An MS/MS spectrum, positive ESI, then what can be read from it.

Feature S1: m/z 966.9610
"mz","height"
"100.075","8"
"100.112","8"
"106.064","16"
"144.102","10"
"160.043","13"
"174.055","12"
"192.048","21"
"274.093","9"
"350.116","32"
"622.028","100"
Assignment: By mass alone: 144.102 C7H14NO2+, 106.064 C7H8N+, 100.112 C6H14N+. No formula scored well. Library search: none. Observed at 1.8 min.

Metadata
Organism: Mus musculus
MS platform: impact
Run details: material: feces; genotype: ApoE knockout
Dataset: ApoE-Knockout Mice Hypoxia Antibiotics
Accession: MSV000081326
